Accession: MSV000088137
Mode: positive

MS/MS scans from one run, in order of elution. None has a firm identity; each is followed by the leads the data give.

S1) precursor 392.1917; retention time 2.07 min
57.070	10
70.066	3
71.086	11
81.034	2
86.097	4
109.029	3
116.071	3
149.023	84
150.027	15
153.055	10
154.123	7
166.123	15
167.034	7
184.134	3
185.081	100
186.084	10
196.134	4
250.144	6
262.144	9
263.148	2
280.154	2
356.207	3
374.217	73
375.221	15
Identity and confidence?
Tentative composition C17H30NO9+. (p = 0.60).
Peak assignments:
  262.144 C15H20NO3+ loss of C2H10O6
  250.144 C14H20NO3+ loss of C3H10O6
  185.081 C9H13O4+
  167.034 C8H7O4+
  166.123 C10H16NO+
  154.123 C9H16NO+
  153.055 C8H9O3+
  149.023 C8H5O3+
  71.086 C5H11+
  57.070 C4H9+

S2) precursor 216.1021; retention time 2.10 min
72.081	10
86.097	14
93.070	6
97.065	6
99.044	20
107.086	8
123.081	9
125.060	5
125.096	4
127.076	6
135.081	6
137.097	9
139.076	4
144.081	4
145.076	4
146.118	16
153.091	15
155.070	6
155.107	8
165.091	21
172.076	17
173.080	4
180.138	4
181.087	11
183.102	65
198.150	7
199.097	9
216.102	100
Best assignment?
Tentative composition C13H14NO2+.

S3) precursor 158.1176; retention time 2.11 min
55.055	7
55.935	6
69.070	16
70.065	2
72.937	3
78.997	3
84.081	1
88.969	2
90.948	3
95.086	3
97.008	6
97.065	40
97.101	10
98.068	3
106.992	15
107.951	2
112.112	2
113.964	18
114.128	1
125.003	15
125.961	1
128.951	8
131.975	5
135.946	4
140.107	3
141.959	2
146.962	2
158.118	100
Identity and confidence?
The ion is C8H16NO2+.

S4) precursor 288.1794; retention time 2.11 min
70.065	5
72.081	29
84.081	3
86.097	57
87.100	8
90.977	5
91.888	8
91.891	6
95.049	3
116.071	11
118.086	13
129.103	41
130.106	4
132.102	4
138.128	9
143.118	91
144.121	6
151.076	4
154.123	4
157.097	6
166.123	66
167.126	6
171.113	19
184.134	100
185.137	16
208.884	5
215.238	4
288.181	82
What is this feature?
Small ions: 166.123 C10H16NO+, 143.118 C7H15N2O+, 138.128 C9H16N+, 129.103 C6H13N2O+, 118.086 C5H12NO2+, 116.071 C5H10NO2+, 86.097 C5H12N+, 72.081 C4H10N+, 70.065 C4H8N+. Possible markers: 86.097 (leucine or isoleucine immonium).

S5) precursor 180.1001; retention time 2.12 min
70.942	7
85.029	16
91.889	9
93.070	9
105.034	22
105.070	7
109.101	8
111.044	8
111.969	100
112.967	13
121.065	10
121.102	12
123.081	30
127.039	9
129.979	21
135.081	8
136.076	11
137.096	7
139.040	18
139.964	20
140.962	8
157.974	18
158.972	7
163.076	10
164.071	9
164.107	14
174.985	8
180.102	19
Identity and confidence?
The ion is C8H15NNaO2+. This ion alone may not settle the call. Much of the strong signal is not assigned to this ion.

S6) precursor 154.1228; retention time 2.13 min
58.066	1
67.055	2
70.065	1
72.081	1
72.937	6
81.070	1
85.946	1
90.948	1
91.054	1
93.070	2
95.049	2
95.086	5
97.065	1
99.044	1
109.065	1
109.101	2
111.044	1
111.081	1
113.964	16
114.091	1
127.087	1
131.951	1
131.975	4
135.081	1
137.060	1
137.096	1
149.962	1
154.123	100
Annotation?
Tentative composition C9H16NO+. A better scan would help confirm this.

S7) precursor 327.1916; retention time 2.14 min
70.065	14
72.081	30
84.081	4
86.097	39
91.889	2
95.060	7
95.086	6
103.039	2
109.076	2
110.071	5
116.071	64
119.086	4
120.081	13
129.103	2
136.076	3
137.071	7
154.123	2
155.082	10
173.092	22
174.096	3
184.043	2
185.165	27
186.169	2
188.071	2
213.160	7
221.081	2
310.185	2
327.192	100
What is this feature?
Likely formula C16H26N2O5 ([M+H]+, ion C16H27N2O5+). Likely class: Carboxylic acids and derivatives. A better scan would help confirm this. (p = 0.84).
Peak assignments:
  327.192 C16H27N2O5+ precursor
  213.160 C11H21N2O2+ loss of C5H6O3
  185.165 C10H21N2O+ loss of C6H6O4
  173.092 C7H13N2O3+ loss of C9H14O2
  155.082 C7H11N2O2+ loss of C9H16O3
  137.071 C7H9N2O+ loss of C9H18O4
  136.076 C8H10NO+ loss of C8H17NO4
  120.081 C8H10N+
  119.086 C9H11+
  116.071 C5H10NO2+
  95.086 C7H11+
  95.060 C5H7N2+
  86.097 C5H12N+
  84.081 C5H10N+
  72.081 C4H10N+
  70.065 C4H8N+

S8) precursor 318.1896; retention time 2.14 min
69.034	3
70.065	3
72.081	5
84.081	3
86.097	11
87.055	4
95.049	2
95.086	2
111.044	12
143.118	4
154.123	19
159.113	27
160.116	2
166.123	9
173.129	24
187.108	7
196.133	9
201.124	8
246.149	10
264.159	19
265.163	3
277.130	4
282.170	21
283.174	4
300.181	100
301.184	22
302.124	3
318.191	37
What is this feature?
Neutral losses: 2 H2O to 282.170, 3 H2O to 264.159. Small ions: 173.129 C8H17N2O2+, 166.123 C10H16NO+, 159.113 C7H15N2O2+, 154.123 C9H16NO+, 111.044 C6H7O2+, 86.097 C5H12N+.
